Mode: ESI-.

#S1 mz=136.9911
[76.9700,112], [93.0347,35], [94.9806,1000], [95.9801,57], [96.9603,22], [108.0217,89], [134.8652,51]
Likely inorganic or metal-containing ion. Estimated probability 0.80. The spectrum may be mixed. Elutes at 0.1 min. Collision energy 30.

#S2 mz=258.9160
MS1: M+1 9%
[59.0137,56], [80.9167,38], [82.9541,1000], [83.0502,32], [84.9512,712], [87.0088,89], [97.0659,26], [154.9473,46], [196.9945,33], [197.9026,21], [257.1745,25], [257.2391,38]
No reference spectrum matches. No formula scored well. Elutes at 0.1 min. Collision energy 30.

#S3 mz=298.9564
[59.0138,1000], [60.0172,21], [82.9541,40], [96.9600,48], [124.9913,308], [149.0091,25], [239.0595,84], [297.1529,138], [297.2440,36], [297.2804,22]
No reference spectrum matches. Candidate ion formulas, none certain: C9H9Cl2O5S- (56% of fragment height). Small ions: 59.0138 C2H3O2-. The spectrum may be mixed. Elutes at 0.1 min. Collision energy 30.

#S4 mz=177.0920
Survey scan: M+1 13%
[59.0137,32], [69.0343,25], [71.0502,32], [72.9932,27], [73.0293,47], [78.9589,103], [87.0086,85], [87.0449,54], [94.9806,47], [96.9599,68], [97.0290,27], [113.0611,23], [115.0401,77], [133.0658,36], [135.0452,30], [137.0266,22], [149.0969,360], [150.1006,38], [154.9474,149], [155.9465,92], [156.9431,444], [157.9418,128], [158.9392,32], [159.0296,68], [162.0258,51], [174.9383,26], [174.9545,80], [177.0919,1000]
Ion C11H13O2-, likely [M-H]- of C11H14O2; structure open. Elutes at 0.2 min. Collision energy 30.

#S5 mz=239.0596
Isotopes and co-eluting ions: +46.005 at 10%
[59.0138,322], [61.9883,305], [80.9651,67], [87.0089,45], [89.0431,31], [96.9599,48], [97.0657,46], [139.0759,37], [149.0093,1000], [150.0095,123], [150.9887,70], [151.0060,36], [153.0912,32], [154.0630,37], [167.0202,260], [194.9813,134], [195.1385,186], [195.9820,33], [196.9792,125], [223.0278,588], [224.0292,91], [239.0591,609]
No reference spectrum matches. Candidate ion formulas, none certain: C8H15O6S- (50% of fragment height). Small ions: 59.0138 C2H3O2-. Elutes at 0.2 min. Collision energy 30.

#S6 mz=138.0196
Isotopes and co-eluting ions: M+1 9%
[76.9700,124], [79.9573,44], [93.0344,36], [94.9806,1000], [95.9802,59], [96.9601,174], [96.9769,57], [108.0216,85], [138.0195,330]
Composition C6H4NO3-; not identified further. Much of the strong signal is not assigned to this ion. Elutes at 0.2 min. Collision energy 30.

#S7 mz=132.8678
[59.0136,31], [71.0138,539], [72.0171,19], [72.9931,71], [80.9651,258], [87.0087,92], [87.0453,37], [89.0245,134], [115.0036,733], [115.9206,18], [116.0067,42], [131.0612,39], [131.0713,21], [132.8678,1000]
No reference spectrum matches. No formula scored well. The spectrum may be mixed. Elutes at 0.2 min. Collision energy 30.

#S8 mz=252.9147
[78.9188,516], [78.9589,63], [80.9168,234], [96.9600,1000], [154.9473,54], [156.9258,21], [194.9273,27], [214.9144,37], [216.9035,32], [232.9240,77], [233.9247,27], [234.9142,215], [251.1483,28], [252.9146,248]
Likely inorganic or metal-containing ion. Estimated probability 0.80. The spectrum may be mixed. Elutes at 0.2 min. Collision energy 30.

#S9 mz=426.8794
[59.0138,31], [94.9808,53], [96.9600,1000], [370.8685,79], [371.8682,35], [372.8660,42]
Likely inorganic or metal-containing ion. Estimated probability 0.80. Elutes at 0.2 min. Collision energy 30.

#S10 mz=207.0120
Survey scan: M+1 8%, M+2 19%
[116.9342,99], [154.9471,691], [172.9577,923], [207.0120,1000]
Ion formula probably C10H7O3S-. This scan alone may not settle the call. Much of the strong signal is not assigned to this ion. Elutes at 0.2 min. Collision energy 30.

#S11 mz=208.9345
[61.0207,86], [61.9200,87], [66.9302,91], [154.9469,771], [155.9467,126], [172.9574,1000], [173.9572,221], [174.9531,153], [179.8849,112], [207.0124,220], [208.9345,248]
Likely inorganic or metal-containing ion. Estimated probability 0.80. Elutes at 0.2 min. Collision energy 30.

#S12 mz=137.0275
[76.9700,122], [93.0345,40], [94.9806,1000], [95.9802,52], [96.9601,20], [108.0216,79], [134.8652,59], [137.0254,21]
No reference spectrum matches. Candidate ion formulas, none certain: C4H9O3S- (52% of fragment height). Precursor loses C3H6 to 94.9806. The spectrum may be mixed. Elutes at 0.2 min. Collision energy 30.

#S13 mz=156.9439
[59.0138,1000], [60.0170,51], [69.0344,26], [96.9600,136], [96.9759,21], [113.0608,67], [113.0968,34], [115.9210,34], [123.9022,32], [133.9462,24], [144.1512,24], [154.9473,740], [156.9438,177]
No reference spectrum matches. No formula scored well. The spectrum may be mixed. Elutes at 0.2 min. Collision energy 30.

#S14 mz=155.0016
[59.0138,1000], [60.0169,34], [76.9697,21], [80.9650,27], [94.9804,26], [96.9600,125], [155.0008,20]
Ion formula probably C3H7O5S-. The call may need more than this one scan. Estimated probability 0.84. The spectrum may be mixed. Elutes at 0.2 min. Collision energy 30.
Assigned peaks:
- 155.0008 = precursor
- 96.9600 = HO4S- (loss of C3H6O)
- 59.0138 = C2H3O2- (loss of CH4O3S)
Chance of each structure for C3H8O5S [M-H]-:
- LLQ, O=S(=O)(O)CC(O)CO, p=45%
- 2,2-dihydroxypropane-1-sulfonic acid, CC(O)(O)CS(=O)(=O)O, p=3%
- none of these, p=52%

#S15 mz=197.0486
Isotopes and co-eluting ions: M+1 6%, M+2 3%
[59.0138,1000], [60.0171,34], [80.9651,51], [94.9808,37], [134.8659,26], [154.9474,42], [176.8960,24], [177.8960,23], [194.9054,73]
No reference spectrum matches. Candidate ion formulas, none certain: C6H13O5S- (55% of fragment height). The first would be C6H14O5S as [M-H]-. If C6H13O5S-: assigned ions: 80.9651 HO3S-, 59.0138 C2H3O2-. Elutes at 0.2 min. Collision energy 30.

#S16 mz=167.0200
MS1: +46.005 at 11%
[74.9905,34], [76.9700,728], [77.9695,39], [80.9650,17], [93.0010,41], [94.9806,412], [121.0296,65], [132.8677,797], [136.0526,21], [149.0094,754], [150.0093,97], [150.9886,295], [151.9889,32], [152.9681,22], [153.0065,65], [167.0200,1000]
Reads as magnesium adduct ion (MgC3H10NO3Cl-). This scan alone may not settle the call. Estimated probability 0.71. Elutes at 0.2 min. Collision energy 30.

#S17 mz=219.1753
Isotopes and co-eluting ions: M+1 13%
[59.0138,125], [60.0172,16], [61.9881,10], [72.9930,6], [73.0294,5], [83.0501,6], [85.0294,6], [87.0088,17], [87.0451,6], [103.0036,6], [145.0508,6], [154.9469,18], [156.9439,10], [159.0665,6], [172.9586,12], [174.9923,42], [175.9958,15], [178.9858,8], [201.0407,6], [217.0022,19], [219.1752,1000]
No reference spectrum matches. No formula scored well. Elutes at 0.2 min. Collision energy 30.

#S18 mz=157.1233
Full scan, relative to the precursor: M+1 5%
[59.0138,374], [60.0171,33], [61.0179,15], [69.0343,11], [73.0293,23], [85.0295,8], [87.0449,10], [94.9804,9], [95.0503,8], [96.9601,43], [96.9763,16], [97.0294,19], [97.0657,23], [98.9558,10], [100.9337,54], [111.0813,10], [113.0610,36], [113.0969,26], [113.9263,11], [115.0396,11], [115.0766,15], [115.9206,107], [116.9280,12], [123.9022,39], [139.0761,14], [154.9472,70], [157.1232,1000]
Ion C9H17O2-, likely [M-H]- of C9H18O2; structure open. Estimated probability 0.72. Elutes at 0.2 min. Collision energy 30.
Assigned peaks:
- 157.1232 = precursor
- 115.0766 = C6H11O2- (loss of C3H6)
- 113.0969 = C7H13O- (loss of C2H4O)
- 113.0610 = C6H9O2- (loss of C3H8)
- 97.0657 = C6H9O- (loss of C3H8O)
- 73.0293 = C3H5O2- (loss of C6H12)
- 59.0138 = C2H3O2- (loss of C7H14)

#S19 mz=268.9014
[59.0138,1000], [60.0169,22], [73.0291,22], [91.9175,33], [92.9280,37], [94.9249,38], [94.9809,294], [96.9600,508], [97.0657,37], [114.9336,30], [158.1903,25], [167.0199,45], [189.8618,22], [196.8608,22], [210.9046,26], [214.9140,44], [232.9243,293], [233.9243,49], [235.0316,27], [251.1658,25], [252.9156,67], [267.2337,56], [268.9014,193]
Likely inorganic or metal-containing ion. Estimated probability 0.80. Elutes at 0.2 min. Collision energy 30.

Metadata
Sample origin: Homo sapiens
Acquired on: Thermo Q Exactive Orbitrap
Treatment: placebo
Clinical group: healthy control
Material: blood serum
This injection: chromatography: Reversed phase; ACQUITY UPLC BEH C18 (50 x 2.1 mm, 1.7 µm)
Study: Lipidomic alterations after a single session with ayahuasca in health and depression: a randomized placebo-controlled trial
